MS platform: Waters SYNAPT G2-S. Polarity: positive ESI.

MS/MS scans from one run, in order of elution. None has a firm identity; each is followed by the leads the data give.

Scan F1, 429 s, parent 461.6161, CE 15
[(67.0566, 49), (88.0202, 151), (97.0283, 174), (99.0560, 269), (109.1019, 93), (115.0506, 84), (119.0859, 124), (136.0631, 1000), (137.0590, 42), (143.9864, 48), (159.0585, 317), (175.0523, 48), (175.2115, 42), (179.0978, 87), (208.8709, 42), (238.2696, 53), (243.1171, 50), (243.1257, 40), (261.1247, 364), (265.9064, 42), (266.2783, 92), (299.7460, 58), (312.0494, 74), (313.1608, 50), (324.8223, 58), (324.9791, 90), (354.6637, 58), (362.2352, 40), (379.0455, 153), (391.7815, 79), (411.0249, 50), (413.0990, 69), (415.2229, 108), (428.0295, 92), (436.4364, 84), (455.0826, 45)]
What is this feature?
Unknown.

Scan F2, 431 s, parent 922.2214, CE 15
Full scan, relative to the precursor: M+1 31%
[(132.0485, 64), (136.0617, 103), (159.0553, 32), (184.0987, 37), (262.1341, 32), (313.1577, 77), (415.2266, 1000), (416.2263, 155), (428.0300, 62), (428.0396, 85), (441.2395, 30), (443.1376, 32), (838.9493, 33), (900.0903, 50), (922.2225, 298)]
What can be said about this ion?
Likely formula C30H50N7O18P3S ([M+H]+, ion C30H51N7O18P3S+). Likely class: Fatty Acyls.
Peak assignments: 922.2225: C30H51N7O18P3S+ (precursor); 132.0485: C5H10NOS+
Ranked candidates for C30H50N7O18P3S [M+H]+: 20% 7-methyl-3-oxooctanoyl-CoA, CC(C)CCCC(=O)CC(=O)SCCNC(=O)CCNC(=O)C(O)C(C)(C)COP(=O)(O)OP(=O)(O)OCC1OC(n2cnc3c(N)ncnc32)C(O)C1OP(=O)(O)O; 9% CC(O)CCCCC=CC(=O)SCCNC(=O)CCNC(=O)C(O)C(C)(C)COP(=O)(O)OP(=O)(O)OCC1OC(n2cnc3c(N)ncnc32)C(O)C1OP(=O)(O)O; 4% CCCCC(C)C(=O)CC(=O)SCCNC(=O)CCNC(=O)C(O)C(C)(C)COP(=O)(O)OP(=O)(O)OCC1OC(n2cnc3c(N)ncnc32)C(O)C1OP(=O)(O)O; 4% CC(C)CCC(=O)C(C)C(=O)SCCNC(=O)CCNC(=O)C(O)C(C)(C)COP(=O)(O)OP(=O)(O)OCC1OC(n2cnc3c(N)ncnc32)C(O)C1OP(=O)(O)O; 63% other

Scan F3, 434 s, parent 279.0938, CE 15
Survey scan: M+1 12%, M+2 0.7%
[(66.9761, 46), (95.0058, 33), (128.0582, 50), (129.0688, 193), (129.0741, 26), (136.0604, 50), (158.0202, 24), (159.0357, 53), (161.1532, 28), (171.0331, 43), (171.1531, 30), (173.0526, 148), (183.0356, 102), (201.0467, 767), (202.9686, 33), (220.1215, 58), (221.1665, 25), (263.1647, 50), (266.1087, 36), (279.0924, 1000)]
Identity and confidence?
Tentatively Triphenylphosphine oxide, O=P(c1ccccc1)(c1ccccc1)c1ccccc1 (C18H15OP, [M+H]+). Likely class: Benzene and substituted derivatives.
Peak assignments: 279.0924: C18H16OP+ (precursor); 201.0467: C12H10OP+ (loss of C6H6)
Ranked candidates for C18H15OP [M+H]+: 68% Triphenylphosphine oxide, O=P(c1ccccc1)(c1ccccc1)c1ccccc1; 32% other

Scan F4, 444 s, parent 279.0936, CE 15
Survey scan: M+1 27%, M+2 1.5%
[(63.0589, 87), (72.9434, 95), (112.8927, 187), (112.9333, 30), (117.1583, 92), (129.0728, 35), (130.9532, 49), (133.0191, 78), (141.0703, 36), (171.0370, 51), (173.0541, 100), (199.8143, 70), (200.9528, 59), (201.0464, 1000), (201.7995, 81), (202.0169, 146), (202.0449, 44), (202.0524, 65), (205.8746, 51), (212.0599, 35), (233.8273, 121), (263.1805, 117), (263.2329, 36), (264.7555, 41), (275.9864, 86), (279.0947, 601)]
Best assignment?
Tentatively Triphenylphosphine oxide, O=P(c1ccccc1)(c1ccccc1)c1ccccc1 (C18H15OP, [M+H]+). Likely class: Benzene and substituted derivatives.
Peak assignments: 279.0947: C18H16OP+ (precursor); 201.0464: C12H10OP+ (loss of C6H6)
Ranked candidates for C18H15OP [M+H]+: 62% Triphenylphosphine oxide, O=P(c1ccccc1)(c1ccccc1)c1ccccc1; 38% other

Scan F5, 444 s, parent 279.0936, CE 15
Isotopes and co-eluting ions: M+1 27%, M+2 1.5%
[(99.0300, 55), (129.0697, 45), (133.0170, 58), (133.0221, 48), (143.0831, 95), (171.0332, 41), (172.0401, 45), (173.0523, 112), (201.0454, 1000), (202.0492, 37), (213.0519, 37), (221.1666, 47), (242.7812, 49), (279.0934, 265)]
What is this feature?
Likely Triphenylphosphine oxide, O=P(c1ccccc1)(c1ccccc1)c1ccccc1 (C18H15OP, [M+H]+). Likely class: Benzene and substituted derivatives.
Peak assignments: 279.0934: C18H16OP+ (precursor); 201.0454: C12H10OP+ (loss of C6H6)
Ranked candidates for C18H15OP [M+H]+: 71% Triphenylphosphine oxide, O=P(c1ccccc1)(c1ccccc1)c1ccccc1; 29% other

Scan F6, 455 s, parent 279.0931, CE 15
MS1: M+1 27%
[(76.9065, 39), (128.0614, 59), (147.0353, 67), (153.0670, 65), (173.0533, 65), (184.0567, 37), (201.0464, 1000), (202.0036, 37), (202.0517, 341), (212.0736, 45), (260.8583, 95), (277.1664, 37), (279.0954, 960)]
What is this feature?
Tentatively Triphenylphosphine oxide, O=P(c1ccccc1)(c1ccccc1)c1ccccc1 (C18H15OP, [M+H]+). Likely class: Benzene and substituted derivatives.
Peak assignments: 279.0954: C18H16OP+ (precursor); 201.0464: C12H10OP+ (loss of C6H6)
Ranked candidates for C18H15OP [M+H]+: 69% Triphenylphosphine oxide, O=P(c1ccccc1)(c1ccccc1)c1ccccc1; 31% other

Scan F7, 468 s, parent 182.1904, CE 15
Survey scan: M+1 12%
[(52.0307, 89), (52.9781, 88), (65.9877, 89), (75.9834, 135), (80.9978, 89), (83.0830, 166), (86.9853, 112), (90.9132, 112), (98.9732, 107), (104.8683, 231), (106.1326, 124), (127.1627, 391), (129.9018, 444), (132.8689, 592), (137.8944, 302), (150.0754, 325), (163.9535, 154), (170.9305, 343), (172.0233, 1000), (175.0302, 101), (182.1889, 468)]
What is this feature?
Composition C12H24N+; not identified further. A better scan would help confirm this. Some main peaks are unassigned, so the spectrum may be mixed.

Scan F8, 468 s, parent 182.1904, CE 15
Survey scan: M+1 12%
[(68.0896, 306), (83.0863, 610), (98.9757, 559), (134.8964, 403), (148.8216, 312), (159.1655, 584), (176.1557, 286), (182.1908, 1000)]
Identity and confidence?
Best ion formula, uncertain: C12H24N+. Some main peaks are unassigned, so the spectrum may be mixed.

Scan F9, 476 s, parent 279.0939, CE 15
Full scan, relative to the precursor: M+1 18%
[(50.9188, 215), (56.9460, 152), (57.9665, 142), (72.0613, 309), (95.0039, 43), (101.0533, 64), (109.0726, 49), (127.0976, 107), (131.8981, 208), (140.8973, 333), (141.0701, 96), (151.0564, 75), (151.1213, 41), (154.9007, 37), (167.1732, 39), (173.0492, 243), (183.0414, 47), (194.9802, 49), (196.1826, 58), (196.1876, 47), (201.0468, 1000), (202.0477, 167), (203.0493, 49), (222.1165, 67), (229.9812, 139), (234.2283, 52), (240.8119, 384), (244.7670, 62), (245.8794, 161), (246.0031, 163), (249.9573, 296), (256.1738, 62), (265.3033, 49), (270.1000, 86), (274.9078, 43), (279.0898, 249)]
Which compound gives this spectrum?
Tentatively Triphenylphosphine oxide, O=P(c1ccccc1)(c1ccccc1)c1ccccc1 (C18H15OP, [M+H]+). Some main peaks are unassigned, so the spectrum may be mixed.

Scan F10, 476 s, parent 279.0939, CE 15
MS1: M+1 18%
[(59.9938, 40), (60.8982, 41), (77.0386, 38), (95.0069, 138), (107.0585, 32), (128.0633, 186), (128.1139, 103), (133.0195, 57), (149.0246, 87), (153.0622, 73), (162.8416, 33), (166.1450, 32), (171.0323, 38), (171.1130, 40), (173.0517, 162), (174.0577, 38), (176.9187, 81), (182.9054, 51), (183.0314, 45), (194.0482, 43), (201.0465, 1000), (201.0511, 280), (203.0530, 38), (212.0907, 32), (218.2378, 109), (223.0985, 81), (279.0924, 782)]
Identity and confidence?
Tentatively Triphenylphosphine oxide, O=P(c1ccccc1)(c1ccccc1)c1ccccc1 (C18H15OP, [M+H]+). Likely class: Benzene and substituted derivatives.
Peak assignments: 279.0924: C18H16OP+ (precursor); 201.0465: C12H10OP+ (loss of C6H6)
Ranked candidates for C18H15OP [M+H]+: 62% Triphenylphosphine oxide, O=P(c1ccccc1)(c1ccccc1)c1ccccc1; 38% other

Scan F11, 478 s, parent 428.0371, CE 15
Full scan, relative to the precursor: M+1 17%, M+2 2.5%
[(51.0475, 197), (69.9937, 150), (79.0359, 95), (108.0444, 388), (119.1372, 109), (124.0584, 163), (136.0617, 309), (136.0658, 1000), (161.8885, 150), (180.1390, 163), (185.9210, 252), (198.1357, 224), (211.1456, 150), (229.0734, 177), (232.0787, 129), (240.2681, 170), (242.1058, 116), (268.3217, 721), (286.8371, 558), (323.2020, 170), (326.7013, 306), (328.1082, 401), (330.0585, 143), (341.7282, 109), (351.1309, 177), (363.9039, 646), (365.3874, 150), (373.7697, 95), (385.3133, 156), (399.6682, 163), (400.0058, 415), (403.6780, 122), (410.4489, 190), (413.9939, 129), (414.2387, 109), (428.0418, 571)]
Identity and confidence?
Mass differences fit C2H4 to 400.0058, H3PO4 to 330.0585.

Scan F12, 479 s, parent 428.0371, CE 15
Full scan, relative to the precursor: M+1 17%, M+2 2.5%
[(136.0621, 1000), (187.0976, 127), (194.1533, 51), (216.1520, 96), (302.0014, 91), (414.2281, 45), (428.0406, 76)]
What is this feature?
[M+H]+ of C10H15N5O10P2; a weak lead is Adenosine 3',5'-diphosphate, Nc1ncnc2c1ncn2C1OC(COP(=O)(O)O)C(OP(=O)(O)O)C1O or something close to it.
Ranked candidates for C10H15N5O10P2 [M+H]+: 26% Adenosine 3',5'-diphosphate, Nc1ncnc2c1ncn2C1OC(COP(=O)(O)O)C(OP(=O)(O)O)C1O; 4% Adenosine 5'-diphosphate, Nc1ncnc2c1ncn2C1OC(COP(=O)(O)OP(=O)(O)O)C(O)C1O; 3% adenosine-2'-5'-diphosphate, Nc1ncnc2c1ncn2C1OC(COP(=O)(O)O)C(O)C1OP(=O)(O)O; 67% other

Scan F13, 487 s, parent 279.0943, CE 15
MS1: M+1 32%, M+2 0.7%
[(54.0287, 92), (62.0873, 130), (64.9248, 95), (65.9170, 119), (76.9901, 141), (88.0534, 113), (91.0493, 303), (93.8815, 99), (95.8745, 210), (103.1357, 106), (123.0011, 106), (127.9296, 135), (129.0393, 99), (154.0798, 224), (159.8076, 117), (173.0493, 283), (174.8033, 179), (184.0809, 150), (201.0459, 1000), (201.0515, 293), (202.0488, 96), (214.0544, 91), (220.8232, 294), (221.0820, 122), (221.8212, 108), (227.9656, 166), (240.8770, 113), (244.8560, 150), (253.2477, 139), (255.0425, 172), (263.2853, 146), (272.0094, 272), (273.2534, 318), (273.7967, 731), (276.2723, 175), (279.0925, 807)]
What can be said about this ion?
Tentatively Triphenylphosphine oxide, O=P(c1ccccc1)(c1ccccc1)c1ccccc1 (C18H15OP, [M+H]+). Some main peaks are unassigned, so the spectrum may be mixed.

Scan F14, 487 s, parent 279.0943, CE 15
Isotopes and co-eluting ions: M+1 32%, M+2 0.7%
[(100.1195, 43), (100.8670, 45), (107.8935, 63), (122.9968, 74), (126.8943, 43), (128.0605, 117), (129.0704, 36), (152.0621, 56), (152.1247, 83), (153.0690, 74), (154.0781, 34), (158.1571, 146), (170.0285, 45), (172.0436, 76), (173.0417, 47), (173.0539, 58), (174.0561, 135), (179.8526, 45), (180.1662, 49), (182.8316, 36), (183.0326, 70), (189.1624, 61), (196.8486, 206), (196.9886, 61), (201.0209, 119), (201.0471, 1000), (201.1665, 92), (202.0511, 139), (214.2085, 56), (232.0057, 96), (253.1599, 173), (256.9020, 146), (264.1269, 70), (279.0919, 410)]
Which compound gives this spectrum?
Triphenylphosphine oxide, O=P(c1ccccc1)(c1ccccc1)c1ccccc1; C18H15OP, [M+H]+. No standard was run.

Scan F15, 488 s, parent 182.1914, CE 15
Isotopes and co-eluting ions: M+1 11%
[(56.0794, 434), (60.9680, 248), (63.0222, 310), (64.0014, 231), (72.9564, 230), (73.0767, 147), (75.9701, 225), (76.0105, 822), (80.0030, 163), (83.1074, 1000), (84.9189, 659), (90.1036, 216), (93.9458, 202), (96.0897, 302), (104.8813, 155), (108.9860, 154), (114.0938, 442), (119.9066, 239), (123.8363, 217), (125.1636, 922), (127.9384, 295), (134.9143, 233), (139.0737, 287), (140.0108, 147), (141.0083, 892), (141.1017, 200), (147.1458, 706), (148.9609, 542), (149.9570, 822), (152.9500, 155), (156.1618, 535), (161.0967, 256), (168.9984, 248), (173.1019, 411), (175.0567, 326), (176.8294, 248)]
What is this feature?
Best ion formula, uncertain: C12H24N+. A better scan would help confirm this. Some main peaks are unassigned, so the spectrum may be mixed.

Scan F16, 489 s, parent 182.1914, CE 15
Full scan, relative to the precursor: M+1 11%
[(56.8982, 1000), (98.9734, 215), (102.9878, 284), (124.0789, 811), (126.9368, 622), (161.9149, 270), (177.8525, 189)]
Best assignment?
Best ion formula, uncertain: C12H24N+. A better scan would help confirm this. Some main peaks are unassigned, so the spectrum may be mixed.
